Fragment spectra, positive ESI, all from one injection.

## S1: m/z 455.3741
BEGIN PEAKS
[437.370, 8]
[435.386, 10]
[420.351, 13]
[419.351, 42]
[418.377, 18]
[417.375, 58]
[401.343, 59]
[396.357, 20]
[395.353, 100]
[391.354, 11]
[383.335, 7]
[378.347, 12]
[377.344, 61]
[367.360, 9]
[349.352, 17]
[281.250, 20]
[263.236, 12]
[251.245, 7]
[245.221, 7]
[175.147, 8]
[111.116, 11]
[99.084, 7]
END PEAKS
C27H51O5+; most likely C27H50O5 as [M+H]+. No structure assigned. Estimated probability 0.84. RT 5.3 min.
Fragment ions: 419.351 C27H47O3+ (2 H2O lost); 401.343 C27H45O2+ (3 H2O lost); 395.353 C25H47O3+ (C2H4O2 lost); 391.354 C26H47O2+ (CH2O2 + H2O lost); 383.335 C27H43O+ (H8O4 lost); 377.344 C25H45O2+ (C2H6O3 lost); 367.360 C24H47O2+ (C3H4O3 lost); 281.250 C18H33O2+ (C9H18O3 lost); 263.236 C18H31O+ (C9H20O4 lost); 175.147 C13H19+; 111.116 C8H15+

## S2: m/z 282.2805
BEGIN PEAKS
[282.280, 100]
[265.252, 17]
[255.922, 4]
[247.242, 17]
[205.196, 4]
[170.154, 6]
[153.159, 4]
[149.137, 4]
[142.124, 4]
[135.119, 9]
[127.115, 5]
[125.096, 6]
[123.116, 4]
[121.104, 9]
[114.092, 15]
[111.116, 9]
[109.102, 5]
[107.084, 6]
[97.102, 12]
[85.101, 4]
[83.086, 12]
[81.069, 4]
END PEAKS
A weak lead: FA 18:1 amide, C18H35NO, [M+H]+. Estimated probability 0.53. RT 5.2 min.
Fragment ions: 282.280 C18H36NO+ precursor; 265.252 C18H33O+ (NH3 lost); 247.242 C18H31+ (H2O + NH3 lost); 205.196 C15H25+ (C3H11NO lost); 170.154 C10H20NO+ (C8H16 lost); 142.124 C8H16NO+ (C10H20 lost); 135.119 C10H15+ (C8H21NO lost); 125.096 C8H13O+ (C10H23N lost); 123.116 C9H15+ (C9H21NO lost); 114.092 C6H12NO+ (C12H24 lost); 111.116 C8H15+ (C10H21NO lost); 109.102 C8H13+ (C10H23NO lost); 107.084 C8H11+ (C10H25NO lost); 97.102 C7H13+ (C11H23NO lost); 85.101 C6H13+ (C12H23NO lost); 83.086 C6H11+ (C12H25NO lost); 81.069 C6H9+

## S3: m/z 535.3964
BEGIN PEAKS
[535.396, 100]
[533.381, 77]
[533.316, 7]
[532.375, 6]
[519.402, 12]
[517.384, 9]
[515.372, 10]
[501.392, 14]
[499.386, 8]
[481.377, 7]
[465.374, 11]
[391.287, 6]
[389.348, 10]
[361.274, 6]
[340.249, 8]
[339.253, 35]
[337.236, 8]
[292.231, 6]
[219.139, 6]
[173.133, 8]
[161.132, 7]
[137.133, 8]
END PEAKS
Ion formula probably C32H55O6+. A better scan would help confirm this. RT 5.2 min.

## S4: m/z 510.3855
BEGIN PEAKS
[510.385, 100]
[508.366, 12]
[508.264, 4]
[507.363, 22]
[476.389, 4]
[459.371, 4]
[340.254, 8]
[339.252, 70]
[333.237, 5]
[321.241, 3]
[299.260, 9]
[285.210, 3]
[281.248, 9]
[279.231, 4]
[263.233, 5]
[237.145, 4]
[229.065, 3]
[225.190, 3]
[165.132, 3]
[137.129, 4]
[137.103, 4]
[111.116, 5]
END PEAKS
Ion formula probably C30H53O6+. The selected precursor is its M+1 isotope peak. Estimated probability 0.55. RT 5.3 min.

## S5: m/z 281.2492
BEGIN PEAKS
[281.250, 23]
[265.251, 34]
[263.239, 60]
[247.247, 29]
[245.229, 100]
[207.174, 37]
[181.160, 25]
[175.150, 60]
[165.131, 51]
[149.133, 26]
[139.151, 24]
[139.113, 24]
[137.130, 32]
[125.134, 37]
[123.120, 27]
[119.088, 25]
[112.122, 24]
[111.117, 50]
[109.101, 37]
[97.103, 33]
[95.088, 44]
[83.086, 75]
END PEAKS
Composition C18H33O2+; not identified further. May be an in-source fragment. RT 5.3 min.

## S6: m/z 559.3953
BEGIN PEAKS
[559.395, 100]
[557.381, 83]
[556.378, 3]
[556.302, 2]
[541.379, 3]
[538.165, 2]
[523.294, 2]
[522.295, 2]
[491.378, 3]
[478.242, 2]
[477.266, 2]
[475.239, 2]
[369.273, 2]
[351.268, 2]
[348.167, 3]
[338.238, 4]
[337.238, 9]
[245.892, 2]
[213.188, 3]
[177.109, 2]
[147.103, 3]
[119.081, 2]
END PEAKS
Ion formula probably C32H56NaO6+. This ion alone may not settle the call. RT 5.2 min.

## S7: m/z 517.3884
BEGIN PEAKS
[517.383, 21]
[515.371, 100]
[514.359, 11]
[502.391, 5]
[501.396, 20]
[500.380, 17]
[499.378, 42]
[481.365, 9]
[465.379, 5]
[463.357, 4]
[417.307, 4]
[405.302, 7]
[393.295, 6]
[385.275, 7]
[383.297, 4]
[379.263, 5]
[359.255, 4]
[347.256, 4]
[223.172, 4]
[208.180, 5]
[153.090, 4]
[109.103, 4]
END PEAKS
Ion formula probably C32H53O5+. A better scan would help confirm this. RT 5.2 min.

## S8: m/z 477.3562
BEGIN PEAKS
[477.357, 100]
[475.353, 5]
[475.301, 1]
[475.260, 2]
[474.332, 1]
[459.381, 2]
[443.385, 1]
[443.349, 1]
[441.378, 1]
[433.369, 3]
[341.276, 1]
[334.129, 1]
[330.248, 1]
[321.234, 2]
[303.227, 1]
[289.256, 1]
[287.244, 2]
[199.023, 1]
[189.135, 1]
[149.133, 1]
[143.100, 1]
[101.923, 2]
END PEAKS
Ion formula probably C29H49O5+. A better scan would help confirm this. RT 5.3 min.

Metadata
Organism or sample type: Homo sapiens
Mass spectrometer: maXis
Study design: Human blood plasma was collected over time after a dose of probe drugs (omeprazole, dextromethorphan, caffeine, midazolam) before and after antibiotic treatment to test how the gut microbiome affects drug metabolism. The data also serve to test ion identity networking.
Preparation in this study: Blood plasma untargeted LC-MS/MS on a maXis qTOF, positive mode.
Material: blood plasma
Method: LC-MS/MS positive mode maXis
Time: 000 min after dosing
Clinical group: before antibiotics
Treatment: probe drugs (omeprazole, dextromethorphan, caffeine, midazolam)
Dataset: INN - Drug Metabolism Blood
Accession: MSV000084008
